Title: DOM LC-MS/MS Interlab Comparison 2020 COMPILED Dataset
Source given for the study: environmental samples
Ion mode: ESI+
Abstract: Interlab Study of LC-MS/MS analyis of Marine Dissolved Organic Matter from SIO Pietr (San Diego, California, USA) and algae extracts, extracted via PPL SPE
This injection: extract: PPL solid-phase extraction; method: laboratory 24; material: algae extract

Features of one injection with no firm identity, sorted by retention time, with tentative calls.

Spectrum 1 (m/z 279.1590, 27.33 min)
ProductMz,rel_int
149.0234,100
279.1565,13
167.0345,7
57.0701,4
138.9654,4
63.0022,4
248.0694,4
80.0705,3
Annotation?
[M+H]+ of C16H22O4; a weak lead is MEHP, CCCCC(CC)COC(=O)c1ccccc1C(=O)O or something close to it. Class: Benzene and substituted derivatives.
Possible structures for C16H22O4 [M+H]+ (probability): 33% MEHP, CCCCC(CC)COC(=O)c1ccccc1C(=O)O | 4% Octyl hydrogen phthalate, CCCCCCCCOC(=O)c1ccccc1C(=O)O | 63% other
Fragment ions: m/z 57.0701 C4H9+ | m/z 149.0234 C8H5O3+ (loss of C8H18O) | m/z 167.0345 C8H7O4+ (loss of C8H16) | m/z 279.1565 C16H23O4+ precursor

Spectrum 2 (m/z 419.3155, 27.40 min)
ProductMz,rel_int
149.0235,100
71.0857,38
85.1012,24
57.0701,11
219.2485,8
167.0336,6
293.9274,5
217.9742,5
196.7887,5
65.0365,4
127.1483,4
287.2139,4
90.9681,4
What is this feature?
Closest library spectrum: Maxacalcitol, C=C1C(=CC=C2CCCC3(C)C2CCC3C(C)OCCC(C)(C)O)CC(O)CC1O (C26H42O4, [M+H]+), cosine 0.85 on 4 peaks; too weak to name it. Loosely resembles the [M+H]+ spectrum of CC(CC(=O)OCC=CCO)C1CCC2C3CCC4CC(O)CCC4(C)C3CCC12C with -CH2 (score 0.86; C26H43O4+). Candidate ion formulas, none certain: C26H43O4+, score 0.88. Assuming C26H43O4+: fragment formulas: 167.0336 C8H7O4+, 149.0235 C8H5O3+, 127.1483 C9H19+, 85.1012 C6H13+, 71.0857 C5H11+, 57.0701 C4H9+.

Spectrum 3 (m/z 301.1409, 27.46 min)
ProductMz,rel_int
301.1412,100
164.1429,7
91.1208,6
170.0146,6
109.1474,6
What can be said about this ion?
Best ion formula, uncertain: C16H22NaO4+. This ion alone may not settle the call.

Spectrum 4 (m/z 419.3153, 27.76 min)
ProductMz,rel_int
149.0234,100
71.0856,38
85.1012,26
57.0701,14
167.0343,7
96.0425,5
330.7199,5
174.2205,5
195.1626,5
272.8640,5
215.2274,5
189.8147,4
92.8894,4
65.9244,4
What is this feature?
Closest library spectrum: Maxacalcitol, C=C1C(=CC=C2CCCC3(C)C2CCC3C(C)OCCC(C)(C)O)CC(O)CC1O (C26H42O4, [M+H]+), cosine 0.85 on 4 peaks; too weak to name it. Candidate ion formulas, none certain: C26H43O4+, score 0.79. The first would be C26H42O4 as [M+H]+. Assuming C26H43O4+: fragment formulas: 167.0343 C8H7O4+, 149.0234 C8H5O3+, 85.1012 C6H13+, 71.0856 C5H11+, 57.0701 C4H9+.

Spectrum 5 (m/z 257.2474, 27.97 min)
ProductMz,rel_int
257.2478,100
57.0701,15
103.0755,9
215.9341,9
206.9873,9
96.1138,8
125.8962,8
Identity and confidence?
Likely formula C16H32O2 ([M+H]+, ion C16H33O2+).

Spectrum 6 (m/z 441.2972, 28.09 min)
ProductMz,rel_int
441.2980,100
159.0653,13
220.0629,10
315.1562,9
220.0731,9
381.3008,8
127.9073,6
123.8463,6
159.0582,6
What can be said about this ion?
Composition C26H42NaO4+; not identified further. This ion alone may not settle the call.

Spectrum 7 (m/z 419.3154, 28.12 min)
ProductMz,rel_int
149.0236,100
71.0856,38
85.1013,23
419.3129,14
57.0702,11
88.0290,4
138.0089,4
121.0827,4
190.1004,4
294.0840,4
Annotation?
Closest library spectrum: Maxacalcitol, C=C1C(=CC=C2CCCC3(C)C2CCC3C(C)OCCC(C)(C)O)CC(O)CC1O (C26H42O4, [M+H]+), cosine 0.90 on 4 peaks; too weak to name it. Candidate ion formulas, none certain: C26H43O4+, score 0.88. The first would be C26H42O4 as [M+H]+. Assuming C26H43O4+: main product ions: 149.0236 C8H5O3+, 85.1013 C6H13+, 71.0856 C5H11+, 57.0702 C4H9+.

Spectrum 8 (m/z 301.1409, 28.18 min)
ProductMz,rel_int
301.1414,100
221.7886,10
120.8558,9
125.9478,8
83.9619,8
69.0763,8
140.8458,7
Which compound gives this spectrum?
Composition C16H22NaO4+; not identified further. This ion alone may not settle the call.

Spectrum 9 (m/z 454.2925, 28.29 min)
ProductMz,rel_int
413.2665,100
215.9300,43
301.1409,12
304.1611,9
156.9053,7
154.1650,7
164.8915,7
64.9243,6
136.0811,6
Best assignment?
Best ion formula, uncertain: C21H45NO7P+. Class: Glycerophospholipids.
Fragment ions: m/z 301.1409 C11H26O7P+ (loss of C10H19N) | m/z 413.2665 C19H42O7P+ (loss of C2H3N)

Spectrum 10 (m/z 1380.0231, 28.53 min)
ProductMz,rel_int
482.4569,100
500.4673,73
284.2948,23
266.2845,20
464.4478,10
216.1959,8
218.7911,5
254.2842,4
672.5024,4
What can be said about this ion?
Probably HexCer 31:1;O4, C37H71NO10, as [2M+H]+. This ion alone may not settle the call.
Fragment ions: m/z 216.1959 C12H26NO2+ | m/z 254.2842 C17H36N+ | m/z 266.2845 C18H36N+ | m/z 284.2948 C18H38NO+ | m/z 464.4478 C30H58NO2+ | m/z 482.4569 C30H60NO3+ | m/z 500.4673 C30H62NO4+

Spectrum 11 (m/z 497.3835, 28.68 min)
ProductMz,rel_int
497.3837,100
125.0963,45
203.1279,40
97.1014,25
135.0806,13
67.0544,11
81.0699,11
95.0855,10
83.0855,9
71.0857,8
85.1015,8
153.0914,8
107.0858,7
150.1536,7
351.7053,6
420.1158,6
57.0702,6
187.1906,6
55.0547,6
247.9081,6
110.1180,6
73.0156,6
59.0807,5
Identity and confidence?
Best ion formula, uncertain: C29H53O6+.
Fragment ions: m/z 55.0547 C4H7+ | m/z 57.0702 C4H9+ | m/z 67.0544 C5H7+ | m/z 71.0857 C5H11+ | m/z 81.0699 C6H9+ | m/z 83.0855 C6H11+ | m/z 85.1015 C6H13+ | m/z 95.0855 C7H11+ | m/z 97.1014 C7H13+ | m/z 107.0858 C8H11+ | m/z 125.0963 C8H13O+ | m/z 135.0806 C9H11O+ | m/z 153.0914 C9H13O2+ | m/z 203.1279 C10H19O4+ | m/z 497.3837 C29H53O6+ precursor

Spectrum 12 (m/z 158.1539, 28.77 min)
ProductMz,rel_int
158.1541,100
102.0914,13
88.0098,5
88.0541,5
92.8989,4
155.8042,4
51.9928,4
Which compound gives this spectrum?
Likely formula C9H19NO ([M+H]+, ion C9H20NO+).

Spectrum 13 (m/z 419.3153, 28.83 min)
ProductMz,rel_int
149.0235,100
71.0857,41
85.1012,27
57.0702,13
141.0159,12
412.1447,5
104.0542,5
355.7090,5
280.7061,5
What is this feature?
Candidate ion formulas, none certain: C26H43O4+, score 0.80. Assuming C26H43O4+: fragment formulas: 149.0235 C8H5O3+, 85.1012 C6H13+, 71.0857 C5H11+, 57.0702 C4H9+.

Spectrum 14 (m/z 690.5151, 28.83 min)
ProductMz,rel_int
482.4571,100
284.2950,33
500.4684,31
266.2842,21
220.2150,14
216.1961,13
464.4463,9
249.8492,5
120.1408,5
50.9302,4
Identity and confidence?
Probably HexCer 31:1;O4, C37H71NO10, as [M+H]+.
Fragment ions: m/z 216.1961 C12H26NO2+ | m/z 266.2842 C18H36N+ | m/z 284.2950 C18H38NO+ | m/z 464.4463 C30H58NO2+ | m/z 482.4571 C30H60NO3+ | m/z 500.4684 C30H62NO4+ (loss of C7H10O6)

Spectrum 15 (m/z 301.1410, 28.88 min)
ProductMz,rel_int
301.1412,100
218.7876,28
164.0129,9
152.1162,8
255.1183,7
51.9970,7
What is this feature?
Composition C16H22NaO4+; not identified further. This ion alone may not settle the call.

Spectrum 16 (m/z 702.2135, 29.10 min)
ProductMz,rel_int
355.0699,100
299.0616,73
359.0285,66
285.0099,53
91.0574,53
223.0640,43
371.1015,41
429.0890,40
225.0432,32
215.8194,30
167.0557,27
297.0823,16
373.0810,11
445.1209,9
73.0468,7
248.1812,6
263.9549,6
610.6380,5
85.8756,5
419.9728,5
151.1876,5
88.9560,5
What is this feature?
Reads as siloxane background ion.

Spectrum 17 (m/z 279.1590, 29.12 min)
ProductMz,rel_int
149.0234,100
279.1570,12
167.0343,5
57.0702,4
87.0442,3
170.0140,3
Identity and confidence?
[M+H]+ of C16H22O4; a weak lead is MEHP, CCCCC(CC)COC(=O)c1ccccc1C(=O)O or something close to it. Class: Benzene and substituted derivatives.
Possible structures for C16H22O4 [M+H]+ (probability): 32% MEHP, CCCCC(CC)COC(=O)c1ccccc1C(=O)O | 4% Octyl hydrogen phthalate, CCCCCCCCOC(=O)c1ccccc1C(=O)O | 64% other
Fragment ions: m/z 149.0234 C8H5O3+ (loss of C8H18O) | m/z 167.0343 C8H7O4+ (loss of C8H16) | m/z 279.1570 C16H23O4+ precursor

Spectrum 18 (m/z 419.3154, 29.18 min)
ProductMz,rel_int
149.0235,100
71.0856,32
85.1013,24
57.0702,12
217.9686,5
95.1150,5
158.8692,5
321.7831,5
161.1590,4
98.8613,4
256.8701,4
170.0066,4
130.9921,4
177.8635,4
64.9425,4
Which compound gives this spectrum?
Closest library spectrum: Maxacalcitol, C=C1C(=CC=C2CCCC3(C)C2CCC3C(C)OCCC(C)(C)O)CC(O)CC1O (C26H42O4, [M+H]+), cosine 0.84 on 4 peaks; too weak to name it. Candidate ion formulas, none certain: C26H43O4+, score 0.85. The first would be C26H42O4 as [M+H]+. Assuming C26H43O4+: main product ions: 149.0235 C8H5O3+, 85.1013 C6H13+, 71.0856 C5H11+, 57.0702 C4H9+.

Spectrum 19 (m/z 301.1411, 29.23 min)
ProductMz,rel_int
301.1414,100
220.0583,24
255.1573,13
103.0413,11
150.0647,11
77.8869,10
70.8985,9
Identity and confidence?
Composition C16H22NaO4+; not identified further. This ion alone may not settle the call.
